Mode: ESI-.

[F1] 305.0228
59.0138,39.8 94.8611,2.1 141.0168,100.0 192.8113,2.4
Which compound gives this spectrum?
Likely salt cluster ion: C8H12O8Na3-. Observed at 25.2 min. CE 30.

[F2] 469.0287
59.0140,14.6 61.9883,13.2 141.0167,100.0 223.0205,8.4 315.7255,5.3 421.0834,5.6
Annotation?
Likely salt cluster ion: C12H18O12Na5-. Observed at 25.2 min. CE 30.

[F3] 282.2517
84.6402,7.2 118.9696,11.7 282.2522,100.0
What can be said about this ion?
Ion formula probably C18H33O2-. What was isolated is the M+1 isotope of that ion. Observed at 25.2 min. CE 30.

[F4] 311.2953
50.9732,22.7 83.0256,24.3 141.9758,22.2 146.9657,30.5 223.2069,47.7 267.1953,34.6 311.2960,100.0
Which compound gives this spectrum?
Ion formula probably C20H39O2-. The spectrum may be mixed. Observed at 25.2 min. CE 30.

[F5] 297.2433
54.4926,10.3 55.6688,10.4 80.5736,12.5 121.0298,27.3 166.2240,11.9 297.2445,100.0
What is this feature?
Ion formula C18H33O3-; adduct and structure open. A better scan would help confirm this. The spectrum may be mixed. Observed at 25.2 min. CE 30.

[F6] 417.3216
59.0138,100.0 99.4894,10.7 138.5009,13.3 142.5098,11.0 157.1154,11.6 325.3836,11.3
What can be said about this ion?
Ion formula C23H45O6-; adduct and structure open. Observed at 25.3 min. CE 30.

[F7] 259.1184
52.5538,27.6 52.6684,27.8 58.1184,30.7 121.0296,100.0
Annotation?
Ion formula C12H19O6-; adduct and structure open. A better scan would help confirm this. The spectrum may be mixed. Observed at 25.3 min. CE 30.

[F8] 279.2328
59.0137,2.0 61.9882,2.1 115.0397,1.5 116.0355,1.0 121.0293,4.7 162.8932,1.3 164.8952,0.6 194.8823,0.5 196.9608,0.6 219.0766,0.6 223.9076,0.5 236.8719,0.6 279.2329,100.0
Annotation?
Ion formula C18H31O2-; adduct and structure open. Observed at 25.3 min. CE 30.

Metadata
Source: Caenorhabditis elegans
Mass spectrometer: Thermo Orbitrap ID-X Tribrid
Study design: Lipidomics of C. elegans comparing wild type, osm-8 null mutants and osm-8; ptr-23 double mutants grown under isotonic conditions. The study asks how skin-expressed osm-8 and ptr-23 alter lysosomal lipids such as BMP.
Medium: NGM plates with OP50, 51 mM NaCl
Time: day 1 adult
Method: negative mode lipidomics, C18
Genotype: osm-8(dr170) mutant
Material: whole worms (day 1 adults)
Project: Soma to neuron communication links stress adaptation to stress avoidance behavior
